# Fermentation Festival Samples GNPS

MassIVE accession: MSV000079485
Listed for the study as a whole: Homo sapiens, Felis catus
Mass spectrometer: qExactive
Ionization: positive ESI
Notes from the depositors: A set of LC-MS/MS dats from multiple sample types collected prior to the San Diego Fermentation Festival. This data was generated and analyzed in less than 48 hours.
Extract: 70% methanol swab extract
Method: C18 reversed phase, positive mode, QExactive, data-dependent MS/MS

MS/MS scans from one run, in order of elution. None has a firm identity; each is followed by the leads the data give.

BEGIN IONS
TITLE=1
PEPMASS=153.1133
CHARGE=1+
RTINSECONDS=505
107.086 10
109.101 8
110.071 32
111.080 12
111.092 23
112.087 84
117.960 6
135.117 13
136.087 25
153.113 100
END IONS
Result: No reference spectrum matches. Formula: undetermined. Low-mass fragments fit 136.087 C7H10N3+, 111.092 C6H11N2+, 109.101 C8H13+, 107.086 C8H11+.

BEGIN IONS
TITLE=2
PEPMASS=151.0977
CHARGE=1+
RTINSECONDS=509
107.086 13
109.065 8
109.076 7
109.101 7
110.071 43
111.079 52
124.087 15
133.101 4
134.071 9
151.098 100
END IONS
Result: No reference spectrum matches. Formula: undetermined. Low-mass fragments fit 134.071 C7H8N3+, 124.087 C6H10N3+, 109.101 C8H13+, 109.076 C6H9N2+, 109.065 C7H9O+, 107.086 C8H11+.

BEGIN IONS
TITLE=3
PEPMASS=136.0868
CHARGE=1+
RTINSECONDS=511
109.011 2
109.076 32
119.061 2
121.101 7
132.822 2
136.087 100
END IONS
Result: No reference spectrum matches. Formula: undetermined. Low-mass fragments fit 119.061 C7H7N2+, 109.076 C6H9N2+.

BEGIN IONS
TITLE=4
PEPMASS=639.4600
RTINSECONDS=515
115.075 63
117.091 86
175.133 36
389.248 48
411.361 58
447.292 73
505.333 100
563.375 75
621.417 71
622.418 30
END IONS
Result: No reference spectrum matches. Formula: undetermined. Low-mass fragments fit 117.091 C6H13O2+, 115.075 C6H11O2+.

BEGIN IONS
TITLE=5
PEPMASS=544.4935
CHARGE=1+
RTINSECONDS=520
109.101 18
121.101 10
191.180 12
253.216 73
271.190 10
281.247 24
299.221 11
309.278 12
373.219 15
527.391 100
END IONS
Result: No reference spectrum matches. Formula: undetermined. Low-mass fragments fit 109.101 C8H13+.

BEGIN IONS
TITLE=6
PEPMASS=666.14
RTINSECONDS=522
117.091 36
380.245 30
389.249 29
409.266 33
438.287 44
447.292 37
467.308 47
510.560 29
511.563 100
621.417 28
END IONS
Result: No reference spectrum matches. Formula: undetermined. Low-mass fragments fit 117.091 C6H13O2+.

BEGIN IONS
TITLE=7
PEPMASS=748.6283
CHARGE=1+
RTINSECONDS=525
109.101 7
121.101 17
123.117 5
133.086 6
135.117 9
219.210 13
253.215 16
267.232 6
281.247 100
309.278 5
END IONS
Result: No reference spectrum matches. Formula: undetermined. Low-mass fragments fit 135.117 C10H15+, 133.086 C6H13O3+, 109.101 C8H13+.

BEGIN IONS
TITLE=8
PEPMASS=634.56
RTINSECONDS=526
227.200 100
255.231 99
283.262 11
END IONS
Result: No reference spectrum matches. Formula: undetermined.
